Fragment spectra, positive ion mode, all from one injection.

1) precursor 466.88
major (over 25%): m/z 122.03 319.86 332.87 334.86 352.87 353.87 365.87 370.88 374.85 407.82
Reads as inorganic or metal-containing ion. tR 144 s.

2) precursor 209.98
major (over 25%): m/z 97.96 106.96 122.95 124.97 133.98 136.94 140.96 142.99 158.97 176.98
Reads as inorganic or metal-containing ion. tR 132 s.

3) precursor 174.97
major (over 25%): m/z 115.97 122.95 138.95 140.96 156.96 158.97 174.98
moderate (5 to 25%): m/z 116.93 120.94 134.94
Reads as inorganic or metal-containing ion. tR 118 s.

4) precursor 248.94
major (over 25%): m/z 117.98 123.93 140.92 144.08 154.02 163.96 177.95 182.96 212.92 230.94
Reads as inorganic or metal-containing ion. tR 131 s.

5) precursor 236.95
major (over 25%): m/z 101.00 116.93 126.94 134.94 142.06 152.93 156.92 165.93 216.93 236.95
Reads as inorganic or metal-containing ion. tR 133 s.

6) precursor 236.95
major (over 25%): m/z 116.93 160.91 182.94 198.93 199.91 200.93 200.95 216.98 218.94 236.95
Reads as inorganic or metal-containing ion. tR 147 s.

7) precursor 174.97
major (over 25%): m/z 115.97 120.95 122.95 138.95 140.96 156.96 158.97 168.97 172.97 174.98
Reads as inorganic or metal-containing ion. tR 115 s.

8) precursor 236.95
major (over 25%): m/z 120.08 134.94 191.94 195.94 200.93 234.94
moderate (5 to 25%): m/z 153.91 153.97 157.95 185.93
Reads as inorganic or metal-containing ion. tR 151 s.

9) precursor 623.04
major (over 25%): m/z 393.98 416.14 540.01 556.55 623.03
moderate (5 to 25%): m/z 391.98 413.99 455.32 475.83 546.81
Reads as inorganic or metal-containing ion. tR 144 s.

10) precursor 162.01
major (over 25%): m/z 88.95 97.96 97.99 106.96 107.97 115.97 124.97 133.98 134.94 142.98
Reads as inorganic or metal-containing ion. tR 150 s.

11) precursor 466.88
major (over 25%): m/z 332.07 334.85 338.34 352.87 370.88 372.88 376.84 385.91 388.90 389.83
Reads as inorganic or metal-containing ion. tR 126 s.

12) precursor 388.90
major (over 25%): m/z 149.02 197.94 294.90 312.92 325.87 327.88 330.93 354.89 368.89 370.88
Reads as inorganic or metal-containing ion. tR 121 s.

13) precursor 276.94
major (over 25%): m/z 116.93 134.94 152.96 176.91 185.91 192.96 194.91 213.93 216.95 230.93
Reads as inorganic or metal-containing ion. tR 112 s.

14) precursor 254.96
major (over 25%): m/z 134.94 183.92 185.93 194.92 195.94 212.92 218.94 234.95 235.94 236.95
Reads as inorganic or metal-containing ion. tR 113 s.

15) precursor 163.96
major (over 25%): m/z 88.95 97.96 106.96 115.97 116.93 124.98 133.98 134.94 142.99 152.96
Reads as inorganic or metal-containing ion. tR 134 s.

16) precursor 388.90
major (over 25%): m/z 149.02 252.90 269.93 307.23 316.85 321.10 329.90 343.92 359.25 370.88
Reads as inorganic or metal-containing ion. tR 115 s.

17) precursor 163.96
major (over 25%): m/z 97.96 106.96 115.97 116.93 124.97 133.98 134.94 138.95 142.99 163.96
Reads as inorganic or metal-containing ion. tR 136 s.

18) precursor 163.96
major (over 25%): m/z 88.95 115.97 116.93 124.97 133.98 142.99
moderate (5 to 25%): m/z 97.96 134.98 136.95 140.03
Reads as inorganic or metal-containing ion. tR 140 s.

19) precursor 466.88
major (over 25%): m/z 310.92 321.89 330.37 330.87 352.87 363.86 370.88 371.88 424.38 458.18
Reads as inorganic or metal-containing ion. tR 133 s.

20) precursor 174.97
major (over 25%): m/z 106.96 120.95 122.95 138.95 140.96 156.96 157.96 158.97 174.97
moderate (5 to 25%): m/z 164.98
Reads as inorganic or metal-containing ion. tR 119 s.

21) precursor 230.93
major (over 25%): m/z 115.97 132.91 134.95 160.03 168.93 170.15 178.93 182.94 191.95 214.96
Reads as inorganic or metal-containing ion. tR 118 s.

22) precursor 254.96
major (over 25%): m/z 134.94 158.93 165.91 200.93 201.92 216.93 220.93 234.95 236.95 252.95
Reads as inorganic or metal-containing ion. tR 116 s.

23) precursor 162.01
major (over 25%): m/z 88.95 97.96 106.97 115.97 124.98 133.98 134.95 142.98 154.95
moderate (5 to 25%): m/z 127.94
Reads as inorganic or metal-containing ion. tR 142 s.

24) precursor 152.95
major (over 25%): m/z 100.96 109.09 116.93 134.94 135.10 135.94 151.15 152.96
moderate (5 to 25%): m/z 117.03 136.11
Reads as inorganic or metal-containing ion. This scan alone may not settle the call. tR 130 s.

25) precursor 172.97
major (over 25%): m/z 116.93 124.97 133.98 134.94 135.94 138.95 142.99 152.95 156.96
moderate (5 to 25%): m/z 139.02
Reads as inorganic or metal-containing ion. tR 132 s.

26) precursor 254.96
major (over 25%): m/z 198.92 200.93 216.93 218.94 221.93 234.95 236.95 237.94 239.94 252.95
Reads as inorganic or metal-containing ion. tR 147 s.

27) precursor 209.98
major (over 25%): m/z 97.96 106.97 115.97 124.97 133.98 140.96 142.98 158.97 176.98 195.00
Reads as inorganic or metal-containing ion. tR 134 s.

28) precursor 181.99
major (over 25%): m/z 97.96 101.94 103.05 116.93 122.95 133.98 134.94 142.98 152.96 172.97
Reads as inorganic or metal-containing ion. tR 121 s.

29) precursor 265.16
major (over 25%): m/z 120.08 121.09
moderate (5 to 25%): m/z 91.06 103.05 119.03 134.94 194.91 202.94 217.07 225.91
Ion formula probably C14H21N2O3+. This scan alone may not settle the call. tR 149 s.

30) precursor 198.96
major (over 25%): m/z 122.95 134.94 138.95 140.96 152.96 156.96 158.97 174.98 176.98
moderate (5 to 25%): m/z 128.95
Reads as inorganic or metal-containing ion. tR 127 s.

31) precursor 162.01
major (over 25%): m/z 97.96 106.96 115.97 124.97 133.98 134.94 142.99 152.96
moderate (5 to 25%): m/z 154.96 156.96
Reads as inorganic or metal-containing ion. tR 122 s.

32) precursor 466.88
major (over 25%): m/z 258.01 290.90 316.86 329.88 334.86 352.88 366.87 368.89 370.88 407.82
Reads as inorganic or metal-containing ion. tR 142 s.

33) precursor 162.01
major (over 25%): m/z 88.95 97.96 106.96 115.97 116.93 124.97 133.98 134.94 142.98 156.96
Reads as inorganic or metal-containing ion. tR 155 s.

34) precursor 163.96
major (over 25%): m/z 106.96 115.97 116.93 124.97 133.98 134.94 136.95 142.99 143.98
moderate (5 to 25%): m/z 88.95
Reads as inorganic or metal-containing ion. tR 114 s.

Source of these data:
Species: Homo sapiens
Mass spectrometer: maXis
Run details: extract: ethyl acetate then methanol; method: Bruker maXis qTOF, positive mode, LC-MS/MS; material: sputum; clinical group: cystic fibrosis
Project: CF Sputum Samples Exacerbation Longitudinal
Tags: cystic fibrosis, sputum
Repository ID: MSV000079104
